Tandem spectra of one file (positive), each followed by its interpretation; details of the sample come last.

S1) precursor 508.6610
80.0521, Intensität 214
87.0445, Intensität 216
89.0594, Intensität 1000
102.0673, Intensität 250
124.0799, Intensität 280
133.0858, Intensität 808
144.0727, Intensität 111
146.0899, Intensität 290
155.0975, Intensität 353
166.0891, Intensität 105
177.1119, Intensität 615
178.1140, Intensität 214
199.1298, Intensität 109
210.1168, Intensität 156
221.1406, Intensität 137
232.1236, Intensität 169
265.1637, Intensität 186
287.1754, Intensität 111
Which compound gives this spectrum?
Fragments with one fitting formula: 89.0594 C4H9O2+, 87.0445 C4H7O2+. Often a marker: 89.0594 (polyethylene glycol unit); isomers are possible. RT 3.8 min.

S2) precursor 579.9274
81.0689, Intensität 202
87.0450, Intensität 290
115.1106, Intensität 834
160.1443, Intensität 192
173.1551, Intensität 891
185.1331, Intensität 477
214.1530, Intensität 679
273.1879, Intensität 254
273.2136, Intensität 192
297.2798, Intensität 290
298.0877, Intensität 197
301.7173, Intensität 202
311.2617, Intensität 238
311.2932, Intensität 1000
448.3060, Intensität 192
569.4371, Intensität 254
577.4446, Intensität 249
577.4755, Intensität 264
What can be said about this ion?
Fragments with one fitting formula: 160.1443 C7H18N3O+, 81.0689 C6H9+. RT 8.6 min.

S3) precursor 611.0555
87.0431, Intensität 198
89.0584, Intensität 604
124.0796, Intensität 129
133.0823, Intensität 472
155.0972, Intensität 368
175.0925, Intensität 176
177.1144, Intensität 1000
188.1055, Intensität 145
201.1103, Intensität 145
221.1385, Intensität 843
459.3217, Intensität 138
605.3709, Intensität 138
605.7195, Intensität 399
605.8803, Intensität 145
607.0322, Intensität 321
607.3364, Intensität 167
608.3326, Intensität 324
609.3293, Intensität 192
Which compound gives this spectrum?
Tentative composition C25H23BrF3N4O4S+. This scan alone may not settle the call. RT 3.9 min.
Candidates for C25H22BrF3N4O4S [M+H]+, with the chance of each: Saprisartan, CCc1nc(C2CC2)c(C(N)=O)n1Cc1ccc2oc(-c3ccccc3NS(=O)(=O)C(F)(F)F)c(Br)c2c1, p=0.18; not listed, p=0.82

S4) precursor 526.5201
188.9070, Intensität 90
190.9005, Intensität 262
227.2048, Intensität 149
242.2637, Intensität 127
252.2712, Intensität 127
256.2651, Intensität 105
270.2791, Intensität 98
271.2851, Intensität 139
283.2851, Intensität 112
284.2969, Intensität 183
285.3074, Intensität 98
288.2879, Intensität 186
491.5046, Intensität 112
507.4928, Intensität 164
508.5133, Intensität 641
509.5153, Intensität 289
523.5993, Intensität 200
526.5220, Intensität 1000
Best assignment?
Tentative composition C33H68NO3+. RT 9.7 min.

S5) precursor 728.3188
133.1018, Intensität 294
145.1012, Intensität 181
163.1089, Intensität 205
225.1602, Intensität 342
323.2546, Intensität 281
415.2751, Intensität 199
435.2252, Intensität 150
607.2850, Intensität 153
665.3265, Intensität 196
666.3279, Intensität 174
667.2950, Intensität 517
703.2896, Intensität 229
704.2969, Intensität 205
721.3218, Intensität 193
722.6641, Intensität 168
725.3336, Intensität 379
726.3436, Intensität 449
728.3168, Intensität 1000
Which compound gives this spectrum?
Fragments with one fitting formula: 145.1012 C11H13+, 133.1018 C10H13+. RT 5.4 min.

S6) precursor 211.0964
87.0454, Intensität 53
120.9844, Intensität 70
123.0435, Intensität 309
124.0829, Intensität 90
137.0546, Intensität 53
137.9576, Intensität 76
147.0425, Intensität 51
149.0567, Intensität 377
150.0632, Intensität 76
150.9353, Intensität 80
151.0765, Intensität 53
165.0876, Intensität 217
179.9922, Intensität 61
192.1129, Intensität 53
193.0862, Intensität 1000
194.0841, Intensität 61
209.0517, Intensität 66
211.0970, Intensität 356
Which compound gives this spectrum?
Mass differences fit H2O to 193.0862. Tentative composition C11H15O4+. This ion alone may not settle the call. RT 2.7 min.

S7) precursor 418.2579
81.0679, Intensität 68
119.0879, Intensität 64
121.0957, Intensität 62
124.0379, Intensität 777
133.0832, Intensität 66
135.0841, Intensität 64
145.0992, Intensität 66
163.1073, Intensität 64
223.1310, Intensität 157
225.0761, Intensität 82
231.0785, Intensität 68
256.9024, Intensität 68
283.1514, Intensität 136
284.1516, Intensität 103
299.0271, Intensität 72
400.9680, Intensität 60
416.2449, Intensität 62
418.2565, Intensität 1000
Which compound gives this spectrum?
Tentative composition C24H36NO5+. This scan alone may not settle the call. RT 4.1 min.

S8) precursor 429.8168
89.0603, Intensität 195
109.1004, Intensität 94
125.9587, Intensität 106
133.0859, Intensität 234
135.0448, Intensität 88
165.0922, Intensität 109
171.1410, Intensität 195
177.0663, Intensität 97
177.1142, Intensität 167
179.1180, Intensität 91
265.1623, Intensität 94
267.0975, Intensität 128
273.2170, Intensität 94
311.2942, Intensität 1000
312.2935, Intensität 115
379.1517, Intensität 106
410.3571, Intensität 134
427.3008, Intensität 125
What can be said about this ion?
Fragments with one fitting formula: 133.0859 C6H13O3+, 109.1004 C8H13+, 89.0603 C4H9O2+. Often a marker: 133.0859 (polyethylene glycol unit), 89.0603 (polyethylene glycol unit); isomers are possible. RT 8.0 min.

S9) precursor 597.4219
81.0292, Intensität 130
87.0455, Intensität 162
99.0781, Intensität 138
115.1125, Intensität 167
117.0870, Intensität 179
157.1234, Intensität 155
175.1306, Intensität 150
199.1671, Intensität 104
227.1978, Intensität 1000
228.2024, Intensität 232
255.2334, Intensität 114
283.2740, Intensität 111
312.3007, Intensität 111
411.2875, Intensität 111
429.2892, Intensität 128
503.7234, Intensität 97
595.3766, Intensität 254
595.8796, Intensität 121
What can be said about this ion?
Tentative composition C30H61O11+. This scan alone may not settle the call. Some main peaks are unassigned, so the spectrum may be mixed. RT 8.6 min.

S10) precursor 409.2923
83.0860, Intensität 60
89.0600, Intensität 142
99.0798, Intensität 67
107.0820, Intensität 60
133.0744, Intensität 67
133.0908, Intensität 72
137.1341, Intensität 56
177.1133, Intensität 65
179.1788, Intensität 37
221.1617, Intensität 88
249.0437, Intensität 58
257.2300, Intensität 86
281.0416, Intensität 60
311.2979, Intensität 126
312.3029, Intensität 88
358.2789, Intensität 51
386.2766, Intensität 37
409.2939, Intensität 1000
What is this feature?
Tentative composition C24H41O5+. This scan alone may not settle the call. RT 8.0 min.

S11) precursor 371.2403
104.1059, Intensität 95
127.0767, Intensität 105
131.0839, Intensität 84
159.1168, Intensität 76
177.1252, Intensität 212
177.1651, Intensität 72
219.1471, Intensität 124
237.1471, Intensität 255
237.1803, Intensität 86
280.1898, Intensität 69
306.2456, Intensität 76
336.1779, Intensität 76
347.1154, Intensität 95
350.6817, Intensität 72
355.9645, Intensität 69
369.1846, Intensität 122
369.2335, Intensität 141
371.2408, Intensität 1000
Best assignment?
Fragments with one fitting formula: 159.1168 C12H15+, 104.1059 C5H14NO+. Often a marker: 104.1059 (choline); isomers are possible. RT 4.6 min.

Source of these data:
Organism or sample type: Homo sapiens
Instrument: maXis
Study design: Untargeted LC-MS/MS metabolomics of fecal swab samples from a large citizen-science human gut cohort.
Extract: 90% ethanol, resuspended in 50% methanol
Clinical group: unhealthy (not otherwise specified)
Material: feces
Title: AmericanGut3K dataset
Keywords: Fecal
Accession: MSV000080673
